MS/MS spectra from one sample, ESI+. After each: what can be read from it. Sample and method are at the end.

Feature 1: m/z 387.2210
229.1525,100% = C11H21N2O3+;
187.1061,99% = C8H15N2O3+;
272.1605,40% = C12H22N3O4+;
215.1369,38% = C10H19N2O3+;
387.2220,34% = C17H31N4O6+ (precursor);
173.0919,27% = C7H13N2O3+;
173.1271,18% = C8H17N2O2+;
148.0585,18%;
233.1466,16% = C10H21N2O4+;
244.1290,14% = C10H18N3O4+;
270.1786,13% = C13H24N3O3+;
187.1432,12% = C9H19N2O2+;
175.1046,12%;
230.1553,11%
Annotation?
C17H31N4O6+; most likely C17H30N4O6 as [M+H]+. No structure assigned. Estimated probability 0.84. tR 1.8 min.

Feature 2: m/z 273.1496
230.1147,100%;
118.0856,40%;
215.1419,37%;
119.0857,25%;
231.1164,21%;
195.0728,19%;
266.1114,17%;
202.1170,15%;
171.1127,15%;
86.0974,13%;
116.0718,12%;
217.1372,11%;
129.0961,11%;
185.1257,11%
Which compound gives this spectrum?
By mass alone: 118.0856 C5H12NO2+, 86.0974 C5H12N+. tR 1.7 min.

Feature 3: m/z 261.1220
261.1216,100% = C14H17N2O3+ (precursor);
136.0761,11% = C8H10NO+;
107.0495,7% = C7H7O+;
233.1270,4% = C13H17N2O2+ loss of CO;
155.0799,4% = C7H11N2O2+;
244.1668,4%;
86.0988,3%;
157.1349,3%;
154.0729,2%;
185.1295,2%;
188.1053,2% = C12H14NO+ loss of C2H3NO2;
129.0997,2%;
130.0871,1% = C6H12NO2+;
156.0772,1%
Annotation?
Likely cyclo(tyrosyl-prolyl), O=C1NC(Cc2ccc(O)cc2)C(=O)N2CCCC12 or a close isomer (C14H16N2O3, [M+H]+). Class: Carboxylic acids and derivatives. Estimated probability 0.79. tR 1.9 min.
Candidates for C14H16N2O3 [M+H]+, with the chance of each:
- cyclo(tyrosyl-prolyl), O=C1NC(Cc2ccc(O)cc2)C(=O)N2CCCC12, p=0.79
- O=C1NC2CCCN(C2=O)C1Cc1ccc(O)cc1, p=0.06
- other, p=0.15

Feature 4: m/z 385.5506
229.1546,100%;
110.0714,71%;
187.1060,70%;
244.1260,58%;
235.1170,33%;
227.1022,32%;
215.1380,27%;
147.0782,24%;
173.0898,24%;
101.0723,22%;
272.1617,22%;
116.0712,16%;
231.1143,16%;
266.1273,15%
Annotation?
By mass alone: 116.0712 C5H10NO2+, 101.0723 C4H9N2O+. tR 1.8 min.

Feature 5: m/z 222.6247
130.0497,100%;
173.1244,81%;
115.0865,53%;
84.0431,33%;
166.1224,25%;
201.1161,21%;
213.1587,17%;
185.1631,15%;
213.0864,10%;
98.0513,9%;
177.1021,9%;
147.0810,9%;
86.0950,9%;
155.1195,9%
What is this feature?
Unassigned. tR 1.5 min.

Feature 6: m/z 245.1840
245.1837,100% = C12H25N2O3+ (precursor);
86.0967,42% = C5H12N+;
226.1254,10%;
198.1314,6%;
129.0999,5%;
86.0676,4%;
217.1338,4%;
130.0507,3% = C5H8NO3+;
143.1186,3% = C7H15N2O+;
131.0532,3%;
201.1229,3% = C9H17N2O3+ loss of C3H8;
199.1852,3%;
120.0776,3%;
183.1174,3%
What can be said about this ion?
C12H25N2O3+; most likely C12H24N2O3 as [M+H]+. No structure assigned. Class: Carboxylic acids and derivatives. Estimated probability 0.81. tR 2.1 min.

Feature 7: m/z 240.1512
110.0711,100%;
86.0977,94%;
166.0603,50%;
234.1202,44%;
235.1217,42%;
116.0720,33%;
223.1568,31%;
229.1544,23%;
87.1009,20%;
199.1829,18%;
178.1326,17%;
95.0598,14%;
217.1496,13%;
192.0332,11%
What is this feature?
By mass alone: 86.0977 C5H12N+. Possible markers: 86.0977 (leucine or isoleucine immonium). tR 2.0 min.

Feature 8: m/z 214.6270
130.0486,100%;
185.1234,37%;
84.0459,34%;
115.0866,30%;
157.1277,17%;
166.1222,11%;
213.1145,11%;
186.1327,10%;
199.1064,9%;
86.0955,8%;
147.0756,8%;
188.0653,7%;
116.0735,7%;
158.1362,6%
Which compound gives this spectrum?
Unknown. tR 1.6 min.

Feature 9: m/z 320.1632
245.1282,100%;
217.1344,97%;
320.1633,73% = C13H26N3O4S+ (precursor);
159.0763,44% = C6H11N2O3+;
187.0720,35% = C7H11N2O4+;
172.1175,34%;
189.1239,33% = C8H17N2O3+;
129.1005,28% = C6H13N2O+;
318.1351,22%;
106.0507,17% = C3H8NO3+;
201.1206,16%;
254.1228,16%;
260.1047,16% = C10H18N3O3S+ loss of C3H8O;
219.1509,16%
Best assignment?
C13H26N3O4S+; most likely C13H25N3O4S as [M+H]+. No structure assigned. Class: Carboxylic acids and derivatives. A better scan would help confirm this. Estimated probability 0.92. tR 1.5 min.
Candidates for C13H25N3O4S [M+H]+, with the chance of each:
- Met-Leu-Gly, CSCCC(N)C(=O)NC(CC(C)C)C(=O)NCC(=O)O, p=0.10
- Met-Ile-Gly, CCC(C)C(NC(=O)C(N)CCSC)C(=O)NCC(=O)O, p=0.10
- other, p=0.80

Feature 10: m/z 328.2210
116.0702,100% = C5H10NO2+;
213.1582,75% = C11H21N2O2+;
185.1634,73% = C10H21N2O+;
328.2217,22% = C16H30N3O4+ (precursor);
214.1599,12%;
117.0728,8%;
244.1632,8% = C11H22N3O3+ loss of C5H8O;
186.1652,7%;
86.0950,7% = C5H12N+;
203.0831,7%;
104.0535,6%;
229.1529,4% = C11H21N2O3+ loss of C5H9NO;
217.1129,3%;
175.0909,3%
What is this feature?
[M+H]+ of C16H29N3O4; a weak lead is Ile-Val-Pro, CCC(C)C(N)C(=O)NC(C(=O)N1CCCC1C(=O)O)C(C)C or something close to it. Class: Carboxylic acids and derivatives. Estimated probability 0.52. tR 2.0 min.
Candidates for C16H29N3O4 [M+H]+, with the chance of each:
- Val-Leu-Pro, CC(C)CC(NC(=O)C(N)C(C)C)C(=O)N1CCCC1C(=O)O, p=0.29
- Val-Ile-Pro, CCC(C)C(NC(=O)C(N)C(C)C)C(=O)N1CCCC1C(=O)O, p=0.14
- Ile-Val-Pro, CCC(C)C(N)C(=O)NC(C(=O)N1CCCC1C(=O)O)C(C)C, p=0.06
- Leu-Val-Pro, CC(C)CC(N)C(=O)NC(C(=O)N1CCCC1C(=O)O)C(C)C, p=0.05
- other, p=0.46

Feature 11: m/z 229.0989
181.0951,100% = C9H13N2O2+ loss of CH4S;
229.1002,88% = C10H17N2O2S+ (precursor);
182.0994,9%;
125.0703,7% = C6H9N2O+;
153.1005,3%;
212.0372,3%;
129.1009,2%;
153.0677,2%;
171.1140,1%;
158.0877,1%;
211.1253,1%;
91.0531,1%
Which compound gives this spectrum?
[M+H]+ of C10H16N2O2S; a weak lead is cyclo(methionylpropyl), CSCCC1NC(=O)C2CCCN2C1=O or something close to it. Estimated probability 0.59. tR 2.1 min.
Candidates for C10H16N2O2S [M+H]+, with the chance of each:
- cyclo(methionylpropyl), CSCCC1NC(=O)C2CCCN2C1=O, p=0.59
- other, p=0.41

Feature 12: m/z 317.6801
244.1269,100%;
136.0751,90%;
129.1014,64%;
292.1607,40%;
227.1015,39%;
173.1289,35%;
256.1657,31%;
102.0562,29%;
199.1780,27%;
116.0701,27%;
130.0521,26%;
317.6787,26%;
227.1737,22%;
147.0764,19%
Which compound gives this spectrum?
By mass alone: 116.0701 C5H10NO2+, 102.0562 C4H8NO2+. tR 1.8 min.

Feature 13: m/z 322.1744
247.1421,100% = C14H19N2O2+ loss of C2H5NO2;
219.1470,53% = C13H19N2O+;
223.1046,47%;
322.1730,46% = C16H24N3O4+ (precursor);
120.0792,28% = C8H10N+;
248.1478,19%;
220.1544,10%;
244.1725,9%;
213.1588,8% = C11H21N2O2+;
195.1135,7% = C10H15N2O2+;
224.1071,7%;
209.0968,5% = C15H13O+;
231.1306,5%;
180.1214,5% = C7H18NO4+
Which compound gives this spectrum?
[M+H]+ of C16H23N3O4; a weak lead is Val-Phe-Gly, CC(C)C(N)C(=O)NC(Cc1ccccc1)C(=O)NCC(=O)O or something close to it. Class: Polypeptides. A better scan would help confirm this. Estimated probability 0.61. tR 1.6 min.
Candidates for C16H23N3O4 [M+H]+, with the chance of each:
- Val-Phe-Gly, CC(C)C(N)C(=O)NC(Cc1ccccc1)C(=O)NCC(=O)O, p=0.61
- other, p=0.39

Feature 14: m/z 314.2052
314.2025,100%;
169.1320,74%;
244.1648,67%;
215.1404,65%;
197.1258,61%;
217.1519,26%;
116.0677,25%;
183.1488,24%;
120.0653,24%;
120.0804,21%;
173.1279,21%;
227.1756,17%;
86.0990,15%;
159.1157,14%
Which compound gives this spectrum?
Tentative formulas, best first: C15H28N3O4+ (84% of fragment height). tR 1.8 min.

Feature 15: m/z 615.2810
615.2795,100% = C26H43N6O9S+ (precursor);
247.1097,64%;
375.2206,18%;
376.1868,12%;
244.1253,12% = C5H18N5O6+;
240.1335,11% = C11H18N3O3+;
369.1739,9%;
209.0929,6%;
222.1214,6%;
351.1611,6%;
181.0936,5% = C4H13N4O4+;
376.1464,5%;
249.1134,4%;
215.1354,4%
Annotation?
C26H43N6O9S+; most likely C26H42N6O9S as [M+H]+. No structure assigned. A better scan would help confirm this. Estimated probability 0.84. tR 1.8 min.
Candidates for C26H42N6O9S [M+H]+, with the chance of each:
- CSCCC(NC(=O)C1CCCN1C(=O)C(CCC(=O)O)NC(=O)C(CCCCN)NC(=O)C1CCC(=O)N1)C(=O)O (in silico), p=0.13
- other, p=0.87

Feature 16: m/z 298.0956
136.0614,100% = C5H6N5+;
298.0950,59% = C11H16N5O3S+ (precursor);
244.1647,13%;
296.1282,9%;
137.0634,8%;
199.1791,7%;
163.0447,7%;
116.0723,7% = C5H10NO2+;
167.0957,7%;
244.1312,6%;
229.1553,6%;
249.1026,5%;
120.0807,5% = C8H10N+;
227.1700,5%
What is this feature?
[M+H]+ of C11H15N5O3S; best candidate, uncertain: 5'-methylthioadenosine, CSCC1OC(n2cnc3c(N)ncnc32)C(O)C1O. Class: 5'-deoxyribonucleosides. Estimated probability 0.58. tR 1.6 min.
Candidates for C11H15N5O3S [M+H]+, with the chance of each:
- 5'-methylthioadenosine, CSCC1OC(n2cnc3c(N)ncnc32)C(O)C1O, p=0.58
- CSC1C(O)C(CO)OC1n1cnc2c(N)ncnc21, p=0.11
- CC1(n2cnc3c(N)ncnc32)OC(CO)C(O)C1S, p=0.06
- other, p=0.25

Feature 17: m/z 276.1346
259.1070,100% = C14H15N2O3+ loss of NH3;
231.1111,37% = C13H15N2O2+ loss of CH3NO;
276.1333,29% = C14H18N3O3+ (precursor);
120.0786,23%;
116.0707,19% = C5H10NO2+;
260.1116,16%;
188.0678,8%;
249.0970,6%;
110.0680,5%;
232.1190,5%;
186.0885,5% = C7H12N3O3+ loss of C7H6;
86.0951,4%;
266.1202,3%;
227.0838,3%
Identity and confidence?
[M+H]+ of C14H17N3O3; a weak lead is Cyclo(S-Phe-S-Gln), NC(=O)CCC1NC(=O)C(Cc2ccccc2)NC1=O or something close to it. Class: Carboxylic acids and derivatives. Estimated probability 0.63. tR 1.8 min.
Candidates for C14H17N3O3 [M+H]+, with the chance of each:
- Cyclo(S-Phe-S-Gln), NC(=O)CCC1NC(=O)C(Cc2ccccc2)NC1=O, p=0.63
- other, p=0.37

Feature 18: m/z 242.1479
225.1212,100% = C11H17N2O3+ loss of NH3;
197.1266,36% = C10H17N2O2+ loss of CH3NO;
242.1494,35% = C11H20N3O3+ (precursor);
226.1226,14%;
215.1320,7%;
186.1202,4%;
130.0614,4% = C4H8N3O2+;
85.0409,4% = C3H5N2O+;
236.1460,4%;
196.0860,3%;
129.0712,3%;
195.0779,3%;
84.0415,3%;
228.1756,3%
Identity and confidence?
C11H20N3O3+; most likely C11H19N3O3 as [M+H]+. No structure assigned. A better scan would help confirm this. Estimated probability 0.73. tR 1.5 min.

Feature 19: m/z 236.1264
236.1251,100% = C13H18NO3+ (precursor);
190.1202,71% = C12H16NO+ loss of CH2O2;
191.1223,16%;
172.1096,10%;
207.1049,8%;
162.0882,8%;
218.1114,7%;
227.1309,5%;
103.0519,4%;
86.0988,4%;
175.1191,4%;
173.1250,4%;
132.0908,4%;
203.1011,3%
Which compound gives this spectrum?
C13H18NO3+; most likely C13H17NO3 as [M+H]+. No structure assigned. Class: Carboxylic acids and derivatives. A better scan would help confirm this. Estimated probability 0.91. tR 1.5 min.

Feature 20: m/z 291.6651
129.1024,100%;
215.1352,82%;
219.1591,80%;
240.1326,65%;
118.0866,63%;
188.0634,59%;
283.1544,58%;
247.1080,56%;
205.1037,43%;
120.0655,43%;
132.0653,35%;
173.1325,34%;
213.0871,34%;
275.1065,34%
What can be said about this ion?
Unassigned. tR 1.5 min.

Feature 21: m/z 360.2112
227.1755,100% = C12H23N2O2+;
199.1797,64% = C11H23N2O+;
360.2095,57% = C16H30N3O6+ (precursor);
116.0693,51% = C5H10NO2+;
358.1952,33%;
247.1256,29% = C10H19N2O5+;
110.0694,27% = C5H8N3+;
228.1779,22%;
86.0953,20% = C5H12N+;
133.0620,20% = C4H9N2O3+;
129.1013,19% = C6H13N2O+;
156.0760,17% = C6H10N3O2+;
226.1132,16%;
245.1224,15%
Best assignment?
C16H30N3O6+; most likely C16H29N3O6 as [M+H]+. No structure assigned. A better scan would help confirm this. Estimated probability 0.92. tR 1.6 min.
Candidates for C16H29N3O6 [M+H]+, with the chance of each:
- Leu-Leu-Asp, CC(C)CC(N)C(=O)NC(CC(C)C)C(=O)NC(CC(=O)O)C(=O)O, p=0.10
- Ile-Ile-Asp, CCC(C)C(N)C(=O)NC(C(=O)NC(CC(=O)O)C(=O)O)C(C)CC, p=0.09
- Leu-Ile-Asp, CCC(C)C(NC(=O)C(N)CC(C)C)C(=O)NC(CC(=O)O)C(=O)O, p=0.09
- Ile-Leu-Asp, CCC(C)C(N)C(=O)NC(CC(C)C)C(=O)NC(CC(=O)O)C(=O)O, p=0.09
- other, p=0.63

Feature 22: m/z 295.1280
166.0853,100% = C9H12NO2+;
295.1260,79% = C14H19N2O5+ (precursor);
120.0813,32% = C8H10N+;
187.1044,31%;
167.0867,25%;
285.1190,25%;
293.1575,17%;
293.1089,15%;
278.0993,13% = C14H16NO5+ loss of NH3;
202.0766,12%;
247.1015,12%;
86.0951,11% = C5H12N+;
229.1141,10%;
174.0590,8%
Annotation?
[M+H]+ of C14H18N2O5; best candidate, uncertain: Glutamylphenylalanine, NC(CCC(=O)NC(Cc1ccccc1)C(=O)O)C(=O)O. Class: Carboxylic acids and derivatives. Estimated probability 0.58. tR 1.5 min.
Candidates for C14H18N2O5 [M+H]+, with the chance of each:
- Glutamylphenylalanine, NC(CCC(=O)NC(Cc1ccccc1)C(=O)O)C(=O)O, p=0.58
- 4-amino-4-[(1-carboxy-2-phenylethyl)carbamoyl]butanoic acid, NC(CCC(=O)O)C(=O)NC(Cc1ccccc1)C(=O)O, p=0.15
- other, p=0.27

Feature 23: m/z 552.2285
203.1007,100%;
552.2306,15% = C24H34N5O10+ (precursor);
136.0731,10%;
204.1036,9%;
244.1240,7% = C5H18N5O6+;
366.1627,6%;
350.1302,6%;
187.0684,4%;
428.2462,2%;
447.1902,2%;
213.0906,2%;
233.1284,2%;
249.0972,2%;
159.0783,1%
What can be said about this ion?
[M+H]+ of C24H33N5O10; a weak lead is CC(NC(=O)C(N)CC(=O)O)C(=O)NC(Cc1ccc(O)cc1)C(=O)N1CCCC1C(=O)NC(CO)C(=O)O or something close to it. Class: Polypeptides. Estimated probability 0.53. tR 1.6 min.
Candidates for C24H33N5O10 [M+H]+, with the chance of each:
- CC(NC(=O)C(N)CC(=O)O)C(=O)NC(Cc1ccc(O)cc1)C(=O)N1CCCC1C(=O)NC(CO)C(=O)O, p=0.53
- other, p=0.47

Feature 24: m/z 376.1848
261.1228,100% = C14H17N2O3+;
376.1828,82% = C19H26N3O5+ (precursor);
233.1268,70% = C13H17N2O2+;
116.0699,39% = C5H10NO2+;
263.1386,30% = C14H19N2O3+;
270.1776,23%;
136.0752,20% = C8H10NO+;
262.1253,14%;
205.1195,12% = C8H17N2O4+;
245.0782,12% = C14H13O4+;
279.1332,11% = C14H19N2O4+ loss of C5H7NO;
171.1133,10% = C8H15N2O2+;
235.1381,9%;
234.1290,7%
Identity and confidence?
[M+H]+ of C19H25N3O5; a weak lead is Pro-Tyr-Pro, O=C(NC(Cc1ccc(O)cc1)C(=O)N1CCCC1C(=O)O)C1CCCN1 or something close to it. Estimated probability 0.68. tR 1.6 min.
Candidates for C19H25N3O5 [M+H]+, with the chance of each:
- Pro-Tyr-Pro, O=C(NC(Cc1ccc(O)cc1)C(=O)N1CCCC1C(=O)O)C1CCCN1, p=0.68
- other, p=0.32

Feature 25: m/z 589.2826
589.2812,100% = C24H41N6O11+ (precursor);
187.1067,66% = C8H15N2O3+;
286.1019,27%;
403.1824,24%;
244.1284,12% = C10H18N3O4+;
304.1133,12%;
385.1679,10%;
375.1884,8%;
188.1078,7%;
357.1745,5%;
587.3008,5%;
287.1021,5%;
402.1972,5%;
182.0455,5%
What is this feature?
Ion formula probably C24H41N6O11+. Estimated probability 0.75. tR 1.6 min.

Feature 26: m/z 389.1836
187.1055,100% = C8H15N2O3+;
274.1219,55% = C11H20N3O3S+;
116.0704,39% = C5H10NO2+;
175.0895,36% = C7H15N2OS+;
203.0855,33%;
389.1842,27% = C16H29N4O5S+ (precursor);
127.0872,17% = C6H11N2O+;
188.1096,14%;
387.2225,9%;
355.1850,9%;
173.0931,8% = C7H13N2O3+;
373.1963,8%;
244.1287,8% = C10H18N3O4+;
205.1207,8%
Annotation?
C16H29N4O5S+; most likely C16H28N4O5S as [M+H]+. No structure assigned. Class: Polypeptides. Estimated probability 0.80. tR 1.7 min.
Candidates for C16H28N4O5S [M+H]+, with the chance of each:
- CSCCC(NC(=O)C(C)N)C(=O)NC(C)C(=O)N1CCCC1C(=O)O (in silico), p=0.08
- CSCCC(N)C(=O)NC(C)C(=O)NC(C)C(=O)N1CCCC1C(=O)O (in silico), p=0.03
- other, p=0.89

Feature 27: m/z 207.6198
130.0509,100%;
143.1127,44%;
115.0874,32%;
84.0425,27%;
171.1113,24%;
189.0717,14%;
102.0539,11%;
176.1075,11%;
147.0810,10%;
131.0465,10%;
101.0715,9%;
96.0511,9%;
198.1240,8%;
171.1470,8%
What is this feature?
Not annotated. tR 1.8 min.

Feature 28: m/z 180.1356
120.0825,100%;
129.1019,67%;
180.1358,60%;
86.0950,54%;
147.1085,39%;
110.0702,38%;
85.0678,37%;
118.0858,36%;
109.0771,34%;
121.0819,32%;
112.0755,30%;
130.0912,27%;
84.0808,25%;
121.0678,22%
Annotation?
Ion formula probably C11H18NO+. A better scan would help confirm this. tR 1.6 min.

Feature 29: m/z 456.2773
244.1271,100%;
245.1308,15%;
456.2722,14%;
436.2263,12%;
215.1360,11%;
147.0763,8% = C5H11N2O3+;
323.1441,5%;
266.1229,5% = C11H16N5O3+;
185.1649,4%;
229.1156,3%;
229.1510,3%;
227.1023,3%;
408.2255,3%;
130.0479,3%
What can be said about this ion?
C21H38N5O6+; most likely C21H37N5O6 as [M+H]+. No structure assigned. Estimated probability 0.71. tR 1.6 min.
Candidates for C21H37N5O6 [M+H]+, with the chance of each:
- CCC(C)C(N)C(=O)NC(C(=O)N1CCCC1C(=O)NC(CCC(N)=O)C(=O)O)C(C)C (in silico), p=0.06
- CC(C)CC(N)C(=O)NC(C(=O)N1CCCC1C(=O)NC(CCC(N)=O)C(=O)O)C(C)C (in silico), p=0.04
- other, p=0.90

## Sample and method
Species: Staphylococcus warneri
MS platform: maXis
Material: bacterial culture supernatant extract
Setting: healthy human skin isolate
Extract: methanol
Medium: Tryptic Soy Broth
Dataset: Staphylococcus healthy skin isolates
